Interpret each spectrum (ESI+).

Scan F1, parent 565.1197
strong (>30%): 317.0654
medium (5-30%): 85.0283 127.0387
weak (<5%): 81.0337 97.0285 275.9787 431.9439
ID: Likely Isorhamnetin 3-(6''-malonylglucoside), COc1cc(-c2oc3cc(O)cc(O)c3c(=O)c2OC2OC(COC(=O)CC(=O)O)C(O)C(O)C2O)ccc1O or a close isomer (C25H24O15, [M+H]+). Class: Flavonoids. Confidence 0.90. RT 176 s.
Chance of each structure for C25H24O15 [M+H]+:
  Isorhamnetin 3-(6''-malonylglucoside), COc1cc(-c2oc3cc(O)cc(O)c3c(=O)c2OC2OC(COC(=O)CC(=O)O)C(O)C(O)C2O)ccc1O 0.47
  none of these 0.53
Peak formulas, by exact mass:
  85.0283 = C4H5O2+
  127.0387 = C6H7O3+
  317.0654 = C16H13O7+

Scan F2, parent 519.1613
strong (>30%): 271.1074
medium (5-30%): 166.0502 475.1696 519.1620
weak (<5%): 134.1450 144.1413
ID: Tentative formulas, best first: C24H27N2O11+ (81% of fragment height). RT 157 s.

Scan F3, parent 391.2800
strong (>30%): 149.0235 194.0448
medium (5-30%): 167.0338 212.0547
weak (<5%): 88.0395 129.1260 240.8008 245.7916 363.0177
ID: Ion formula probably C22H40NaO4+. This scan alone may not settle the call. RT 64 s.

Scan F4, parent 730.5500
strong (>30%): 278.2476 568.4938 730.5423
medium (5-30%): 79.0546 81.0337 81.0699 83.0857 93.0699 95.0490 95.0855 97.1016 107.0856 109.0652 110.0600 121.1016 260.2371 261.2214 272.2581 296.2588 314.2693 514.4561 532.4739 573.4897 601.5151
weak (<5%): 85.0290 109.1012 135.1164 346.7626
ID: Likely the lipid HexCer 34:2;O4 (C40H75NO10, [M+H]+). Confidence 0.85. RT 368 s.
Peak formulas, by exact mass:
  79.0546 = C6H7+
  81.0337 = C5H5O+
  81.0699 = C6H9+
  83.0857 = C6H11+
  85.0290 = C4H5O2+
  93.0699 = C7H9+
  95.0490 = C6H7O+
  95.0855 = C7H11+
  97.1016 = C7H13+
  107.0856 = C8H11+
  109.0652 = C7H9O+
  109.1012 = C8H13+
  110.0600 = C6H8NO+
  121.1016 = C9H13+
  135.1164 = C10H15+
  260.2371 = C18H30N+
  261.2214 = C18H29O+
  272.2581 = C16H34NO2+
  278.2476 = C18H32NO+
  296.2588 = C18H34NO2+
  314.2693 = C18H36NO3+
  532.4739 = C34H62NO3+
  568.4938 = C34H66NO5+
  573.4897 = C37H65O4+
  730.5423 = C40H76NO10+ precursor

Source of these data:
Organism or sample type: Zea mays, Bacillus subtilis
Mass spectrometer: Q-Exactive
Study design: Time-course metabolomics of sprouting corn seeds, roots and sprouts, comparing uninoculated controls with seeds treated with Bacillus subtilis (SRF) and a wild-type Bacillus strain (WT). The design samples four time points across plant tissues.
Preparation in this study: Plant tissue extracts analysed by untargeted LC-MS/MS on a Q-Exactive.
Material: root
Time: time point T4
Dataset: Corn Time Laps II
Repository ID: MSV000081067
